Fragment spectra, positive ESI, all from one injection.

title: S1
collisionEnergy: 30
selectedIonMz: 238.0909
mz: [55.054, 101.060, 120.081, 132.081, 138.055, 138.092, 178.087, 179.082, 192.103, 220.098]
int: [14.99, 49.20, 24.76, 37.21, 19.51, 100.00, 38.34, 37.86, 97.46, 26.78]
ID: Ion formula probably C11H13N2O4+. The selected precursor is its M+1 isotope peak. Estimated probability 0.82.

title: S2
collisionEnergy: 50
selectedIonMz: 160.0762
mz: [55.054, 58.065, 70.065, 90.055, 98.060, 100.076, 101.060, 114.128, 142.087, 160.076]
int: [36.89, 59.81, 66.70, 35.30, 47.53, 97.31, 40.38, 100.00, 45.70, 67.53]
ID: Ion formula C10H10NO+; adduct and structure open.

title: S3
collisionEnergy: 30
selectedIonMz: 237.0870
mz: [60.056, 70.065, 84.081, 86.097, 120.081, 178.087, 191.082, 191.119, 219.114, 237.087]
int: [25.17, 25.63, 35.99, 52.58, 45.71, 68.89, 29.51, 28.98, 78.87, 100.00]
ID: C11H13N2O4+; most likely C11H12N2O4 as [M+H]+. No structure assigned. This scan alone may not settle the call. Estimated probability 0.75.
Fragment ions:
  m/z 237.087 C11H13N2O4+ (precursor)
  m/z 191.082 C10H11N2O2+
  m/z 178.087 C10H12NO2+
  m/z 120.081 C8H10N+
  m/z 84.081 C5H10N+
  m/z 70.065 C4H8N+

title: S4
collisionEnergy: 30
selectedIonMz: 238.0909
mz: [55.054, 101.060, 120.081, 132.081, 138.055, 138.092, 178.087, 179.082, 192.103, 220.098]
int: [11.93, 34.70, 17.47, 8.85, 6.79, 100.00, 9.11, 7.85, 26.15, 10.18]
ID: Ion formula probably C11H13N2O4+. The selected precursor is its M+1 isotope peak. Estimated probability 0.83.

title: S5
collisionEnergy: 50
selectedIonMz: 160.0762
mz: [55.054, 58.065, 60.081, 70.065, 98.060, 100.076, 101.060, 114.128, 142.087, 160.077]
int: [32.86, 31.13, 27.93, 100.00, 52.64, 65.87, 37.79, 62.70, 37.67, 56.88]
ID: C10H10NO+; most likely C10H9NO as [M+H]+. No structure assigned.

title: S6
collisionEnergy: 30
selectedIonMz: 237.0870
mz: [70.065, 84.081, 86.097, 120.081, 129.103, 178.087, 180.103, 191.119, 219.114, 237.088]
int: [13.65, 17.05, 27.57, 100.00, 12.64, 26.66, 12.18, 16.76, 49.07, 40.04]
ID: C11H13N2O4+; most likely C11H12N2O4 as [M+H]+. No structure assigned. Estimated probability 0.77.
Fragment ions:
  m/z 237.088 C11H13N2O4+ (precursor)
  m/z 178.087 C10H12NO2+
  m/z 120.081 C8H10N+
  m/z 84.081 C5H10N+
  m/z 70.065 C4H8N+

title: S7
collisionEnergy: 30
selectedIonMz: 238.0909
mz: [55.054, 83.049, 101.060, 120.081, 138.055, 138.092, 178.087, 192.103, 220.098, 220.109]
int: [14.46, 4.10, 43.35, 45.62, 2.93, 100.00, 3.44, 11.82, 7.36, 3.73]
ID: Ion formula probably C11H13N2O4+. The selected precursor is its M+1 isotope peak. Estimated probability 0.83.

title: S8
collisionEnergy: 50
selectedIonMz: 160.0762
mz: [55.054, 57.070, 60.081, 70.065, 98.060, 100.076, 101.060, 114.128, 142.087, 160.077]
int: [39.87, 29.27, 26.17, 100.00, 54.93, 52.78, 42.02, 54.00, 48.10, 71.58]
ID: C10H10NO+; most likely C10H9NO as [M+H]+. No structure assigned.

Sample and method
Instrument: Thermo Orbitrap Exploris 480
Extract: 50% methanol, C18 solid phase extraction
Material: feces
Clinical group: ME/CFS patient
Sample: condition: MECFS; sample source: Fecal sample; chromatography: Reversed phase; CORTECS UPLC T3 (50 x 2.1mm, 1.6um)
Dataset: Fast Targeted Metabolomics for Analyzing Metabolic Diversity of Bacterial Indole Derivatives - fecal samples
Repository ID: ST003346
